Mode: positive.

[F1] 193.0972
70.066 (29, C4H8N+), 87.045 (100, C4H7O2+), 93.070 (7, C7H9+), 98.024 (9, C4H4NO2+), 98.061 (7, C5H8NO+), 100.025 (6), 109.076 (62, C6H9N2+), 112.087 (4), 121.065 (4, C8H9O+), 121.076 (4, C7H9N2+), 123.092 (16, C7H11N2+), 124.039 (8, C6H6NO2+), 125.035 (8, C5H5N2O2+), 125.071 (15, C6H9N2O+), 135.091 (7, C8H11N2+), 136.099 (16, C8H12N2+•), 136.112 (9), 149.060 (4, C9H9O2+), 149.071 (4, C8H9N2O+), 149.107 (9, C9H13N2+), 151.087 (7, C8H11N2O+), 167.080 (5), 177.103 (12), 178.086 (7), 178.143 (12)
ID: Composition C10H13N2O2+; not identified further. RT = 1.5 min.
Possible structures (probability): 30% Aprobarbital, C=CCC1(C(C)C)C(=O)NC(=O)NC1=O as [M+H-H2O]+; 4% N-acetyl-N-(4-methyl-2-pyridinyl)acetamide, CC(=O)N(C(C)=O)c1cc(C)ccn1 as [M+H]+; 66% other

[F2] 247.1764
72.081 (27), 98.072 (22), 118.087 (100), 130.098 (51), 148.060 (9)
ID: Ranked ion formulas (unconfirmed): C10H23N4O3+ (75% of fragment height). Top candidate: [M+H]+ of C10H22N4O3. Assuming C10H23N4O3+: main product ions: 130.098 C5H12N3O+, 118.087 C5H12NO2+, 98.072 C4H8N3+, 72.081 C4H10N+. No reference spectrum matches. RT = 1.6 min

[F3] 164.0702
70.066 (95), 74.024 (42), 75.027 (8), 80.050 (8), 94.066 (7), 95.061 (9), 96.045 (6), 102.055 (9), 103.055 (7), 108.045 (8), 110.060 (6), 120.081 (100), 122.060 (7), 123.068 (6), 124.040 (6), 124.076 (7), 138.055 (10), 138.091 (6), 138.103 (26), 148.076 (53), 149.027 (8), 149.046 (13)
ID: Composition C9H10NO2+; not identified further. RT = 1.6 min

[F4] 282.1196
70.066 (36, C4H8N+), 84.045 (9, C4H6NO+), 84.081 (94, C5H10N+), 86.097 (10, C5H12N+), 86.991 (5), 95.061 (17, C5H7N2+), 98.097 (8, C6H12N+), 110.072 (37, C5H8N3+), 130.087 (14, C6H12NO2+), 136.062 (15, C5H6N5+), 137.071 (15, C7H9N2O+), 150.078 (82, C6H8N5+), 151.082 (31), 152.086 (11), 155.082 (100, C7H11N2O2+), 163.033 (5), 169.098 (6, C8H13N2O2+), 173.085 (12), 179.118 (11, C10H15N2O+), 181.043 (17), 181.097 (10, C9H13N2O2+), 195.077 (10, C9H11N2O3+), 207.023 (9), 209.092 (10, C10H13N2O3+), 221.130 (9), 238.082 (11, C10H12N3O4+), 239.139 (73), 240.116 (11)
ID: Tentative composition C11H16N5O4+. RT = 1.6 min

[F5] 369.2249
70.066 (78, C4H8N+), 84.081 (4, C5H10N+), 98.061 (8, C5H8NO+), 98.072 (5, C4H8N3+), 112.087 (29, C5H10N3+), 116.071 (15, C5H10NO2+), 126.055 (4, C6H8NO2+), 140.082 (6, C6H10N3O+), 151.123 (3, C9H15N2+), 157.108 (20, C6H13N4O+), 167.118 (5, C9H15N2O+), 195.113 (11, C10H15N2O2+), 209.140 (6, C10H17N4O+), 213.123 (34, C10H17N2O3+), 237.134 (6, C11H17N4O2+), 254.161 (20, C11H20N5O2+), 255.145 (4, C11H19N4O3+), 272.171 (5, C11H22N5O3+), 310.176 (4), 333.202 (4), 351.213 (8), 352.198 (9, C16H26N5O4+), 369.224 (100, C16H29N6O4+ (precursor))
ID: [M+H]+ of C16H28N6O4; probably H-arg-pro-pro-oh sulfate salt, NC(N)=NCCCC(N)C(=O)N1CCCC1C(=O)N1CCCC1C(=O)O or a near isomer. RT = 1.6 min.
Possible structures for C16H28N6O4 [M+H]+ (probability): 76% H-arg-pro-pro-oh sulfate salt, NC(N)=NCCCC(N)C(=O)N1CCCC1C(=O)N1CCCC1C(=O)O; 24% other

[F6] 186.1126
70.066 (100, C4H8N+), 71.061 (13), 84.045 (9, C4H6NO+), 85.029 (13, C4H5O2+), 96.045 (5, C5H6NO+), 98.060 (45, C5H8NO+), 100.076 (10, C5H10NO+), 102.092 (8, C5H12NO+), 114.055 (21, C5H8NO2+), 122.097 (5, C8H12N+), 126.055 (24, C6H8NO2+), 128.071 (30, C6H10NO2+), 138.055 (8, C7H8NO2+), 140.107 (6, C8H14NO+), 144.066 (15, C6H10NO3+), 168.065 (4), 168.102 (7, C9H14NO2+), 168.114 (11), 186.112 (15, C9H16NO3+ (precursor))
ID: C9H16NO3+; most likely C9H15NO3 as [M+H]+. No structure assigned. RT = 1.7 min

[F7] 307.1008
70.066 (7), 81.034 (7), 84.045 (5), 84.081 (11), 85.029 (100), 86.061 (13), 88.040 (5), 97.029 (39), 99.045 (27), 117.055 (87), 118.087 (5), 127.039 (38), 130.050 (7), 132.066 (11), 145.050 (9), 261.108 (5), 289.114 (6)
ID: Small ions: 145.050 C6H9O4+, 132.066 C5H10NO3+, 130.050 C5H8NO3+, 127.039 C6H7O3+, 117.055 C5H9O3+, 99.045 C5H7O2+, 97.029 C5H5O2+, 86.061 C4H8NO+, 85.029 C4H5O2+, 84.081 C5H10N+. No confident formula. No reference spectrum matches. RT = 1.7 min

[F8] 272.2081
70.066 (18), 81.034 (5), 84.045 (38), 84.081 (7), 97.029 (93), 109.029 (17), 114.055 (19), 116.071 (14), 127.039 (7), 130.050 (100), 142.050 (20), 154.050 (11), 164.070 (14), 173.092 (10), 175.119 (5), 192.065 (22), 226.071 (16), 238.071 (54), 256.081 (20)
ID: No confident formula. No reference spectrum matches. RT = 1.8 min

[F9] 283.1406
70.066 (100, C4H8N+), 91.055 (4, C7H7+), 116.071 (39, C5H10NO2+), 119.049 (5, C8H7O+), 124.040 (6, C6H6NO2+), 126.055 (11, C6H8NO2+), 136.076 (43, C8H10NO+), 138.066 (5, C6H8N3O+), 143.082 (8, C6H11N2O2+), 150.067 (49, C7H8N3O+), 150.078 (11), 151.082 (11), 168.077 (15, C7H10N3O2+), 202.098 (11, C11H12N3O+), 220.108 (11, C11H14N3O2+), 265.130 (30, C12H17N4O3+)
ID: C12H19N4O4+; most likely C12H18N4O4 as [M+H]+. No structure assigned. Class: Carboxylic acids and derivatives. RT = 1.8 min

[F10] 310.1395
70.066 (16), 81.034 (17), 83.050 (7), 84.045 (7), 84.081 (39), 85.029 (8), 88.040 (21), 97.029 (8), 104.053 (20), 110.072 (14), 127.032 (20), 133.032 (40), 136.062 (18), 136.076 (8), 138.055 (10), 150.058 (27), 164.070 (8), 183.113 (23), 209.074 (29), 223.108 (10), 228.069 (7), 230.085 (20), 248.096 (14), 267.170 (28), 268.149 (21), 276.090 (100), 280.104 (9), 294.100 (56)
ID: Small ions: 138.055 C7H8NO2+, 136.076 C8H10NO+, 136.062 C5H6N5+, 110.072 C5H8N3+, 97.029 C5H5O2+, 88.040 C3H6NO2+, 85.029 C4H5O2+, 84.045 C4H6NO+, 83.050 C5H7O+, 81.034 C5H5O+. No confident formula. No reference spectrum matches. RT = 1.8 min

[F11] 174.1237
71.061 (11, C3H7N2+), 82.066 (2, C5H8N+), 84.081 (3, C5H10N+), 86.061 (7, C4H8NO+), 87.045 (21, C4H7O2+), 88.087 (3, C3H10N3+), 90.055 (53, C3H8NO2+), 104.071 (7, C4H10NO2+), 114.055 (3, C5H8NO2+), 128.071 (8, C6H10NO2+), 128.107 (5), 142.061 (11), 146.092 (4, C5H12N3O2+), 174.124 (100, C7H16N3O2+ (precursor))
ID: C7H16N3O2+; most likely C7H15N3O2 as [M+H]+. No structure assigned. RT = 1.8 min

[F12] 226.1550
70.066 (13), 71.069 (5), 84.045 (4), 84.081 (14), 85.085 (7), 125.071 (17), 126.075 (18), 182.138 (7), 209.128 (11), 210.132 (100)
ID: Composition C11H20N3O2+; not identified further. This scan alone may not settle the call. Some main peaks are unassigned, so the spectrum may be mixed. RT = 1.8 min

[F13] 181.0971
70.066 (12, C4H8N+), 72.081 (8, C4H10N+), 81.070 (5, C6H9+), 82.066 (6, C5H8N+), 84.045 (19, C4H6NO+), 84.081 (9, C5H10N+), 85.040 (15, C3H5N2O+), 85.077 (7, C4H9N2+), 95.050 (6, C6H7O+), 109.076 (6, C6H9N2+), 110.060 (6, C6H8NO+), 111.055 (7, C5H7N2O+), 123.044 (6, C7H7O2+), 123.055 (17, C6H7N2O+), 124.047 (6), 137.059 (6, C8H9O2+), 137.070 (19, C7H9N2O+), 137.079 (19), 137.107 (45, C8H13N2+), 138.091 (8, C8H12NO+), 141.102 (5), 142.043 (15), 147.092 (23), 153.066 (8, C7H9N2O2+), 155.081 (27, C7H11N2O2+), 165.066 (18, C8H9N2O2+), 165.102 (100), 166.060 (7)
ID: Tentative composition C9H13N2O2+. RT = 1.8 min

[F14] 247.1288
70.066 (29, C4H8N+), 74.061 (100, C3H8NO+), 81.045 (13, C4H5N2+), 84.045 (18, C4H6NO+), 84.081 (44, C5H10N+), 86.061 (20, C4H8NO+), 86.097 (63, C5H12N+), 87.100 (19), 88.040 (28, C3H6NO2+), 102.055 (34, C4H8NO2+), 106.050 (27, C3H8NO3+), 110.072 (13), 116.071 (21, C5H10NO2+), 120.066 (57, C4H10NO3+), 122.071 (26), 123.080 (13), 127.039 (16, C6H7O3+), 128.042 (28), 130.051 (20, C5H8NO3+), 132.066 (32, C5H10NO3+), 163.087 (12, C9H11N2O+), 171.077 (66, C7H11N2O3+), 178.086 (18), 185.092 (20, C8H13N2O3+), 204.103 (13), 213.087 (46, C9H13N2O4+), 219.124 (28), 221.140 (14)
ID: C10H19N2O5+; most likely C10H18N2O5 as [M+H]+. No structure assigned. RT = 1.8 min

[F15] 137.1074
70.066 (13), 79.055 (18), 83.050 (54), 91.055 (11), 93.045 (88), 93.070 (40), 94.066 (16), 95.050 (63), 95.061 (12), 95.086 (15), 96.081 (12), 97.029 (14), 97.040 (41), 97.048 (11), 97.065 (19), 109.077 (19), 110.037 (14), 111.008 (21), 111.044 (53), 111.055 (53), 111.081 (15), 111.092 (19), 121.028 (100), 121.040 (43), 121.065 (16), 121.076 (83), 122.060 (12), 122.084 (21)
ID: Tentative composition C8H13N2+. Some main peaks are unassigned, so the spectrum may be mixed. RT = 1.9 min

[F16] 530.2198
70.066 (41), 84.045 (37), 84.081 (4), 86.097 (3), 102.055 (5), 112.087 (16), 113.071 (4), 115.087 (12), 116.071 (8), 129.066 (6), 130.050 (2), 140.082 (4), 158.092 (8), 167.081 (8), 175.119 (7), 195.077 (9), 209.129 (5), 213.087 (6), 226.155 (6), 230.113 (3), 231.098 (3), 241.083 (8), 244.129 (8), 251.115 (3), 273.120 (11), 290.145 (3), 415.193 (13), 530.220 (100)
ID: Small ions: 167.081 C8H11N2O2+, 158.092 C6H12N3O2+, 140.082 C6H10N3O+, 130.050 C5H8NO3+, 129.066 C5H9N2O2+, 116.071 C5H10NO2+, 115.087 C5H11N2O+, 113.071 C5H9N2O+, 112.087 C5H10N3+, 102.055 C4H8NO2+, 84.081 C5H10N+, 84.045 C4H6NO+. No confident formula. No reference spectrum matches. RT = 1.9 min

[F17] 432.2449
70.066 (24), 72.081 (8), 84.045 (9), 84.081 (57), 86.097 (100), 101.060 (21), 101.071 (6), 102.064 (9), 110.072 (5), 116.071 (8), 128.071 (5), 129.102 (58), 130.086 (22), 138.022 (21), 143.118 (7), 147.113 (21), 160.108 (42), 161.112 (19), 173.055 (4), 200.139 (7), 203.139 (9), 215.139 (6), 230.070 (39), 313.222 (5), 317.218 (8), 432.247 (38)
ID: Small ions: 160.108 C6H14N3O2+, 147.113 C6H15N2O2+, 143.118 C7H15N2O+, 130.086 C6H12NO2+, 129.102 C6H13N2O+, 116.071 C5H10NO2+, 101.071 C4H9N2O+, 101.060 C5H9O2+, 86.097 C5H12N+, 84.081 C5H10N+, 84.045 C4H6NO+. Ranked ion formulas (unconfirmed): C18H34N5O7+ (78% of fragment height). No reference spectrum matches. RT = 2.0 min

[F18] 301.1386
70.066 (29, C4H8N+), 72.082 (13, C4H10N+), 81.034 (8, C5H5O+), 84.045 (15, C4H6NO+), 84.081 (32, C5H10N+), 86.061 (12, C4H8NO+), 100.076 (100, C5H10NO+), 102.055 (7, C4H8NO2+), 108.045 (21, C6H6NO+), 110.072 (10), 116.071 (11, C5H10NO2+), 118.087 (7, C5H12NO2+), 121.065 (16, C8H9O+), 122.068 (17), 129.103 (13, C6H13N2O+), 139.021 (9), 139.087 (9, C7H11N2O+), 171.149 (15, C9H19N2O+), 175.086 (7, C10H11N2O+), 183.124 (12), 184.128 (14), 207.113 (27, C11H15N2O2+), 237.125 (14), 253.118 (29, C12H17N2O4+), 255.134 (8, C12H19N2O4+), 255.217 (8), 283.137 (25), 283.213 (9)
ID: Tentative composition C13H21N2O6+. This scan alone may not settle the call. RT = 2.0 min

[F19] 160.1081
70.066 (18, C4H8N+), 72.045 (8, C3H6NO+), 74.061 (79, C3H8NO+), 80.050 (18, C5H6N+), 84.045 (68, C4H6NO+), 85.029 (9, C4H5O2+), 86.061 (33, C4H8NO+), 87.045 (11, C4H7O2+), 88.040 (11, C3H6NO2+), 90.056 (10, C3H8NO2+), 98.061 (61, C5H8NO+), 102.056 (44, C4H8NO2+), 102.064 (22), 103.039 (23), 103.064 (69), 106.066 (8), 116.071 (100, C5H10NO2+), 117.071 (6), 118.066 (16), 120.066 (82), 126.055 (13), 130.050 (11), 130.062 (7, C4H8N3O2+), 134.060 (8), 134.081 (9), 134.096 (7), 144.066 (39), 144.081 (7)
ID: C6H14N3O2+; most likely C6H13N3O2 as [M+H]+. No structure assigned. RT = 2.0 min

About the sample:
Source: Streptomyces cattleya
Acquired on: Q Exactive
Extract: methanol
Genotype: wild type
Medium: R5A
Study: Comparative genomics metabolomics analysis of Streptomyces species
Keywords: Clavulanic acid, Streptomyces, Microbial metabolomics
